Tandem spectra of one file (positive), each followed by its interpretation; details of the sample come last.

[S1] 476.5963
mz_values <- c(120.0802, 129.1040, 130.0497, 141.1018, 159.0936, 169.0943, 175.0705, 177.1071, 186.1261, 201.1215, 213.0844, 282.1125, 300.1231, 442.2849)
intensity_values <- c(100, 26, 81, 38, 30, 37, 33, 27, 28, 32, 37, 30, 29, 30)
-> By mass alone: 130.0497 C5H8NO3+. Retention time: 3.9 min.

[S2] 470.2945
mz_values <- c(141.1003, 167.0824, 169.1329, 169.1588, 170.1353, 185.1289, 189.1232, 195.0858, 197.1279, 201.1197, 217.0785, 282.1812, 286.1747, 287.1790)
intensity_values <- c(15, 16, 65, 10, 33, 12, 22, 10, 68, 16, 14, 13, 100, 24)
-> C22H40N5O6+; most likely C22H39N5O6 as [M+H]+. No structure assigned. Class: Polypeptides. This scan alone may not settle the call. Retention time: 2.6 min.
Possible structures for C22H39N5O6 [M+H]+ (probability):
CC(C)CC(N)C(=O)NC(C)C(=O)N1CCCC1C(=O)NC(C(=O)NC(C)C(=O)O)C(C)C (in silico) (0.05)
CCC(C)C(N)C(=O)NC(C)C(=O)N1CCCC1C(=O)NC(C(=O)NC(C)C(=O)O)C(C)C (in silico) (0.05)
none of these (0.90)
Annotated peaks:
286.1747 C13H24N3O4+
282.1812 C14H24N3O3+
197.1279 C10H17N2O2+
189.1232 C8H17N2O3+
185.1289 C9H17N2O2+
169.1588 C11H21O+
169.1329 C9H17N2O+
167.0824 C8H11N2O2+

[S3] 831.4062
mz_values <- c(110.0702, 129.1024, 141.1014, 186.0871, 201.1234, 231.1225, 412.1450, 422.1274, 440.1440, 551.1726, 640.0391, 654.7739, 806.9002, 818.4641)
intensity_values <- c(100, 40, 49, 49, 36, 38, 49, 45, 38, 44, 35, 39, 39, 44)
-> Not annotated. Retention time: 4.0 min.

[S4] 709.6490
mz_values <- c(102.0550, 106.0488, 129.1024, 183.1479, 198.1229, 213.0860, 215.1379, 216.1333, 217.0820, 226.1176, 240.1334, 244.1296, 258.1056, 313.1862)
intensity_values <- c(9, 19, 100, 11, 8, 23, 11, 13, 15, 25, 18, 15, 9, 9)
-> By mass alone: 106.0488 C3H8NO3+, 102.0550 C4H8NO2+. Retention time: 3.7 min.

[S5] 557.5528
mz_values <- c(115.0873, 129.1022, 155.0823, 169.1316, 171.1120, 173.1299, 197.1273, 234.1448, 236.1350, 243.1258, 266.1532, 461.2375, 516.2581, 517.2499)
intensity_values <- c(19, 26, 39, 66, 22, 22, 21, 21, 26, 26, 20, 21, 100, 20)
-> By mass alone: 115.0873 C5H11N2O+. Retention time: 3.8 min.

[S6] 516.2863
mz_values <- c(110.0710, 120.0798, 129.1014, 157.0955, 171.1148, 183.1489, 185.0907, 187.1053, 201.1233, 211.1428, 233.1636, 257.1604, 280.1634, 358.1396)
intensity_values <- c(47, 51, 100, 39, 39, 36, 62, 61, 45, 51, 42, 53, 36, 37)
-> No confident match or formula. Retention time: 3.9 min.

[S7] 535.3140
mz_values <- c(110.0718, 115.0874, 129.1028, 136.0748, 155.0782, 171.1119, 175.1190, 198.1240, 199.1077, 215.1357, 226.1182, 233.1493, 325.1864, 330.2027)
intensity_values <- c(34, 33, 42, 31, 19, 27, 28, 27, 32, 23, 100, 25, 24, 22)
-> By mass alone: 115.0874 C5H11N2O+. Retention time: 3.9 min.

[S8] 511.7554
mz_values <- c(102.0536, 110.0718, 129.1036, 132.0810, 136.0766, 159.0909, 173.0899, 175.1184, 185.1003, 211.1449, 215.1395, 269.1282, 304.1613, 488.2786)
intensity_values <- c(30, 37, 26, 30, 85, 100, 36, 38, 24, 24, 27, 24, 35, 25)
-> By mass alone: 159.0909 C10H11N2+, 132.0810 C9H10N+, 102.0536 C4H8NO2+. Possible markers: 159.0909 (tryptophan immonium). Retention time: 3.6 min.

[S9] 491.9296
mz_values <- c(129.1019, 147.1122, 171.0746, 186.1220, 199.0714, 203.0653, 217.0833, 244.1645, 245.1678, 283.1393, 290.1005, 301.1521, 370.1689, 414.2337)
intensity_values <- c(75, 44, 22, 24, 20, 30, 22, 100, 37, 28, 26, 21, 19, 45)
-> No annotation. Retention time: 3.5 min.

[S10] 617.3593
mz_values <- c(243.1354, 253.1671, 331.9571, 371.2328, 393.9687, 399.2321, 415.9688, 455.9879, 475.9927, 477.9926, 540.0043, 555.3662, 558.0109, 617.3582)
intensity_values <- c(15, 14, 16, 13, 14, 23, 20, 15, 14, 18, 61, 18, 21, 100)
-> Tentative composition C26H49N8O9+. This scan alone may not settle the call. Retention time: 3.2 min.

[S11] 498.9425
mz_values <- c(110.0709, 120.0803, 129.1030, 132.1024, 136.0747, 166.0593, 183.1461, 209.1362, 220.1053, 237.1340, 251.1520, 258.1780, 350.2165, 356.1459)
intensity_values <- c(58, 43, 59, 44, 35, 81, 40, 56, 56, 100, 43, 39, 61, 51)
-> By mass alone: 132.1024 C6H14NO2+. Retention time: 3.8 min.

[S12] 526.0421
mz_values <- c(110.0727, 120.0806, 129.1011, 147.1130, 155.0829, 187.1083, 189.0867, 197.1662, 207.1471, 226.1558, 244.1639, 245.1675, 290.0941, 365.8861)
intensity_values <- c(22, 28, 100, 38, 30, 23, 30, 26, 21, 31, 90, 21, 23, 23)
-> Not annotated. Retention time: 3.3 min.

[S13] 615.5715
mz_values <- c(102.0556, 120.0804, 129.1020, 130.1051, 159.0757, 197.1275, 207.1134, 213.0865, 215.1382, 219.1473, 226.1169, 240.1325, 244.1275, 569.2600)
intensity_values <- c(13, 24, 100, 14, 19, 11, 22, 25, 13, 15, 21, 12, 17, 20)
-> By mass alone: 102.0556 C4H8NO2+. Retention time: 3.8 min.

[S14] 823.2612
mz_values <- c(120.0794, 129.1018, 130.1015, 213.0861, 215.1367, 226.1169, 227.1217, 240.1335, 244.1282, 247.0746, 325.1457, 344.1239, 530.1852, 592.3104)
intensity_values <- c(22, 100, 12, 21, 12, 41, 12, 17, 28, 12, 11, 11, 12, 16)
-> No annotation. Retention time: 3.8 min.

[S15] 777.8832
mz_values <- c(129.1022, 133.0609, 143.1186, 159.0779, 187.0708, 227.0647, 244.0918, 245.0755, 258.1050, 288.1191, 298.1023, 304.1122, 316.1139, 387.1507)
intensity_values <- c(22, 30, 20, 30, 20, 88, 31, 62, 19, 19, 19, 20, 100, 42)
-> By mass alone: 143.1186 C7H15N2O+. Retention time: 3.7 min.

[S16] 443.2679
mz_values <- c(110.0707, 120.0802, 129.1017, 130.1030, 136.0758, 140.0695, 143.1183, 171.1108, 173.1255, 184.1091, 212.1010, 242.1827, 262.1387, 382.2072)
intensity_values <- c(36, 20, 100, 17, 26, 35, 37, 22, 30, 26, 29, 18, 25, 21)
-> By mass alone: 143.1183 C7H15N2O+. Retention time: 3.7 min.

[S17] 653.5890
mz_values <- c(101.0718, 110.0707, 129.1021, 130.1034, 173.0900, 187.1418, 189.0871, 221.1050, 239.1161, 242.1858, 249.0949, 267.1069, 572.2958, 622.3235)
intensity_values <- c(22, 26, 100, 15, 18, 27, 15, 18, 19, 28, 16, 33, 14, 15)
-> By mass alone: 101.0718 C4H9N2O+. Retention time: 3.8 min.

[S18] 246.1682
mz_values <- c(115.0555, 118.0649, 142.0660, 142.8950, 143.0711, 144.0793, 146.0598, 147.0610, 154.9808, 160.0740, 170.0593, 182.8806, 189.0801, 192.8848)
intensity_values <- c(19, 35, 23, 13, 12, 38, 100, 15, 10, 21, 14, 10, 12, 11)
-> Tentative composition C12H24NO4+. The call may need more than this one scan. Much of the strong signal is not assigned to this ion. Retention time: 1.4 min.

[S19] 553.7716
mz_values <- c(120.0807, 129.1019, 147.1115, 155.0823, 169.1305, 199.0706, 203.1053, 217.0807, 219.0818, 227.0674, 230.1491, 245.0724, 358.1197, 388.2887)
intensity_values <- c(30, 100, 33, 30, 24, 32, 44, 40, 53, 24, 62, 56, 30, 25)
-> By mass alone: 147.1115 C6H15N2O2+. Retention time: 3.3 min.

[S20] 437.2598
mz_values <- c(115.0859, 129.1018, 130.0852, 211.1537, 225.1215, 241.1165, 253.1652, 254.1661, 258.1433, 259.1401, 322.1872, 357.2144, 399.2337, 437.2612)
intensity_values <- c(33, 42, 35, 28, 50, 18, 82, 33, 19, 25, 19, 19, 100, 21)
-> By mass alone: 115.0859 C5H11N2O+. Retention time: 2.4 min.

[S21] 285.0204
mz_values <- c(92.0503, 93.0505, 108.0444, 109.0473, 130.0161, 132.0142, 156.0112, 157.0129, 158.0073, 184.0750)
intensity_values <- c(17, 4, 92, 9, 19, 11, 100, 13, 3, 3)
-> [M+H]+ of C10H9ClN4O2S, probably Sulfachloropyridazine, Nc1ccc(S(=O)(=O)Nc2ccc(Cl)nn2)cc1. Class: Benzene and substituted derivatives. Retention time: 3.4 min.
Possible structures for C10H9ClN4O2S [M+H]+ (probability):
Sulfachloropyridazine, Nc1ccc(S(=O)(=O)Nc2ccc(Cl)nn2)cc1 (0.76)
Sulfaclozine, Nc1ccc(S(=O)(=O)Nc2cncc(Cl)n2)cc1 (0.04)
none of these (0.20)
Annotated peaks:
156.0112 C6H6NO2S+ from *S(=O)(=O)c1ccc(N)cc1
130.0161 C4H5ClN3+ from *Nc1ccc(Cl)nn1
108.0444 C6H6NO+
92.0503 C6H6N+ from *c1ccc(N)cc1

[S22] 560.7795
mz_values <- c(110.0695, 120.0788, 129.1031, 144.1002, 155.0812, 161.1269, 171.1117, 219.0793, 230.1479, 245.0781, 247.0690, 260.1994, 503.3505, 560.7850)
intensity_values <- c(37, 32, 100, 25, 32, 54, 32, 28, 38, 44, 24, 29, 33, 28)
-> Unassigned. Retention time: 3.7 min.

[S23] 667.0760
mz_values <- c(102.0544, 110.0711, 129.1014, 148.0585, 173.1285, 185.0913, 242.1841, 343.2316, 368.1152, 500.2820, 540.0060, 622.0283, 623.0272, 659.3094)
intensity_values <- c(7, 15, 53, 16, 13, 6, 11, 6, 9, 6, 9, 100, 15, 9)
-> By mass alone: 102.0544 C4H8NO2+. Retention time: 3.2 min.

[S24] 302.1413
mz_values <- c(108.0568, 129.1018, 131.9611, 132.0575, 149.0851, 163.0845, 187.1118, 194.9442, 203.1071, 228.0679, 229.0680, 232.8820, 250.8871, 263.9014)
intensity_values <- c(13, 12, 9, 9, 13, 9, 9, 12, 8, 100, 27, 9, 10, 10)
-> [M+H]+ of C14H23NO4S, probably Sulfonterol, CC(C)(C)NCC(O)c1ccc(O)c(CS(C)(=O)=O)c1. Retention time: 2.3 min.
Possible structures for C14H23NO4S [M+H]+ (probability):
Sulfonterol, CC(C)(C)NCC(O)c1ccc(O)c(CS(C)(=O)=O)c1 (0.81)
none of these (0.19)
Annotated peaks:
228.0679 C10H14NO3S+ (loss of C4H10O)
203.1071 C13H15O2+ (loss of CH9NO2S)
187.1118 C13H15O+

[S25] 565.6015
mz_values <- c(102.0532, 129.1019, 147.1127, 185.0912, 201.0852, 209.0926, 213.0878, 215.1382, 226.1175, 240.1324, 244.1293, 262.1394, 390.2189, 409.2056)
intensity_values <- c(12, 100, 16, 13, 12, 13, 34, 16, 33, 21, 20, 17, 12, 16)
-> No annotation. Retention time: 3.9 min.

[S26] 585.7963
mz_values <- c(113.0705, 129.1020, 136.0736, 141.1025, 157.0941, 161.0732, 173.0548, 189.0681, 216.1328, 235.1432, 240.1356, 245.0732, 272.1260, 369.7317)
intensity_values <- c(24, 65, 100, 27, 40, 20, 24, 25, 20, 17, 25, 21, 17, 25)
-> By mass alone: 113.0705 C5H9N2O+. Retention time: 3.4 min.

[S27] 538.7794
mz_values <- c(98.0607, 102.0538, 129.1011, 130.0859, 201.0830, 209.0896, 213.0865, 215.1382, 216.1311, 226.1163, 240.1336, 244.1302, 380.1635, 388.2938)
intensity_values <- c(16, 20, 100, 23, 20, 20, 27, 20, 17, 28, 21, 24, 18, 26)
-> By mass alone: 102.0538 C4H8NO2+, 98.0607 C5H8NO+. Retention time: 3.8 min.

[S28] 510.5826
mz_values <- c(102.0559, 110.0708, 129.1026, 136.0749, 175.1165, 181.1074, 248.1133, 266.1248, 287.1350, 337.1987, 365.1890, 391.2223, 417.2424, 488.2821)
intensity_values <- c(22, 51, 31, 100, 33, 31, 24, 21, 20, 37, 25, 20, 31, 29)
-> By mass alone: 102.0559 C4H8NO2+. Retention time: 3.2 min.

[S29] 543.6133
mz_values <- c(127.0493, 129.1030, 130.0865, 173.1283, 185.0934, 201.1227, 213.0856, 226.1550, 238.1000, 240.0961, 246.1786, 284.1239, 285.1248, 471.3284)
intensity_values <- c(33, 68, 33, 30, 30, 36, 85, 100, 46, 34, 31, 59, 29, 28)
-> No confident match or formula. Retention time: 3.5 min.

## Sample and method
Sample origin: Homo sapiens
Instrument: maXis
Method: aqueous extract, maXis
Material: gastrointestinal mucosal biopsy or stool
Project: Human dataset
Keywords: Human, Gastrointestinal tract
MassIVE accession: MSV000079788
